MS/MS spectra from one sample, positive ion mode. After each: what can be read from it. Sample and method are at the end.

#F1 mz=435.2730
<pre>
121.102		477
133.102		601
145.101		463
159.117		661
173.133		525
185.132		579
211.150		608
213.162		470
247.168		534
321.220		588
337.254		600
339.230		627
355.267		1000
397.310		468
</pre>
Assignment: Ion formula probably C25H39O6+. This ion alone may not settle the call. tR 5.5 min.
Fragment ions: 355.267 C24H35O2+ (loss of CH4O4); 339.230 C23H31O2+ (loss of C2H8O4); 321.220 C23H29O+; 247.168 C16H23O2+; 213.162 C16H21+; 211.150 C16H19+; 185.132 C14H17+; 173.133 C13H17+; 159.117 C12H15+; 145.101 C11H13+; 133.102 C10H13+; 121.102 C9H13+

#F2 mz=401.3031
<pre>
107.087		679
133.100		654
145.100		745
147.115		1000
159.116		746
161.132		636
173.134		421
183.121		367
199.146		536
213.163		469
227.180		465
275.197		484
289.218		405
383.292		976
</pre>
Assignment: Tentatively CCOC(=O)CCC(C)C1CCC2C3C(O)CC4CC(O)CCC4(C)C3CC(O)C12C (C26H44O5, [M+H-2H2O]+). A better scan would help confirm this. tR 5.5 min.
Possible structures for C26H44O5 [M+H-2H2O]+ (probability): CCOC(=O)CCC(C)C1CCC2C3C(O)CC4CC(O)CCC4(C)C3CC(O)C12C, p=60%; other, p=40%
Fragment ions: 383.292 C26H39O2+ (loss of H2O); 289.218 C19H29O2+; 275.197 C18H27O2+; 227.180 C17H23+; 213.163 C16H21+; 199.146 C15H19+; 173.134 C13H17+; 161.132 C12H17+; 159.116 C12H15+; 147.115 C11H15+; 145.100 C11H13+; 133.100 C10H13+; 107.087 C8H11+

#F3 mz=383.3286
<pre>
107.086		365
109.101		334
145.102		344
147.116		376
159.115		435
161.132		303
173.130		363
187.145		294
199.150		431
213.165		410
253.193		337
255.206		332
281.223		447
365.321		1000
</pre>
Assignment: C27H43O+; most likely C27H46O3 as [M+H-2H2O]+. No structure assigned. tR 5.5 min.
Possible structures for C27H46O3 [M+H-2H2O]+ (probability): CC(C)=CCCC(C)C1CCC2C3C(O)CC4CC(O)CCC4(C)C3CC(O)C12C, p=11%; other, p=89%
Fragment ions: 365.321 C27H41+ (loss of H2O); 281.223 C21H29+; 253.193 C19H25+; 213.165 C16H21+; 199.150 C15H19+; 173.130 C13H17+; 161.132 C12H17+; 147.116 C11H15+; 145.102 C11H13+; 109.101 C8H13+; 107.086 C8H11+

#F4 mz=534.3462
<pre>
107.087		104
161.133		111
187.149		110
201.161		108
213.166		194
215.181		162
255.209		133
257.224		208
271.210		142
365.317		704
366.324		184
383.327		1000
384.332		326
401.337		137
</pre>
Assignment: The ion is C27H52NO7S+. This ion alone may not settle the call. tR 5.5 min.

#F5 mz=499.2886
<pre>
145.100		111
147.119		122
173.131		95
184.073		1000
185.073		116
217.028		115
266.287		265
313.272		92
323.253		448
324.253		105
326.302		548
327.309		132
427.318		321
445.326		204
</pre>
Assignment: Unassigned. tR 5.5 min.

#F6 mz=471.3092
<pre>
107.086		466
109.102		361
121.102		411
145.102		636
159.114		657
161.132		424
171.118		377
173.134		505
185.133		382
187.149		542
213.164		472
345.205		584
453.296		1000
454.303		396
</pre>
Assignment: Ion formula probably C29H43O5+. tR 5.6 min.
Fragment ions: 453.296 C29H41O4+ (loss of H2O); 345.205 C21H29O4+; 213.164 C16H21+; 187.149 C14H19+; 185.133 C14H17+; 173.134 C13H17+; 171.118 C13H15+; 161.132 C12H17+; 145.102 C11H13+; 121.102 C9H13+; 109.102 C8H13+; 107.086 C8H11+

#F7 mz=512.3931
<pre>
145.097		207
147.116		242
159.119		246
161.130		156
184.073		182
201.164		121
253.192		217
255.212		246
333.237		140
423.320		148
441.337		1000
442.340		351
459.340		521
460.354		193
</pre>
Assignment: Ion formula probably C29H54NO6+. tR 5.6 min.
Possible structures for C29H50O6 [M+NH4]+ (probability): CC(CCC(C)(O)C(C)CC(=O)O)C1CCC2C3C(O)CC4CC(O)CCC4(C)C3CC(O)C12C, p=8%; CCCOCCOC(=O)CCC(C)C1CCC2C3C(O)CC4CC(O)CCC4(C)C3CC(O)C12C, p=3%; other, p=89%
Fragment ions: 441.337 C29H45O3+ (loss of H9NO3); 423.320 C29H43O2+ (loss of H11NO4); 255.212 C19H27+; 253.192 C19H25+; 201.164 C15H21+; 147.116 C11H15+

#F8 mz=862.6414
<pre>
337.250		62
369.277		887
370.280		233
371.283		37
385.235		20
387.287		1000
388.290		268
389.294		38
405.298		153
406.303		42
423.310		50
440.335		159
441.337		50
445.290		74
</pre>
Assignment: Ion formula probably C50H88NO10+. This ion alone may not settle the call. tR 5.6 min.
Fragment ions: 423.310 C25H43O5+; 405.298 C25H41O4+; 387.287 C25H39O3+; 369.277 C25H37O2+; 337.250 C24H33O+

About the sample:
Source given for the study: animalia
Mass spectrometer: maXis
Preparation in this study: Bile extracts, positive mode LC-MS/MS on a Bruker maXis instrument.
Method: positive mode LC-MS/MS, maXis
Material: bile
Data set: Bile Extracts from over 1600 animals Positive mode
Keywords: Bile Acids, Animals, Bile Salts
Accession: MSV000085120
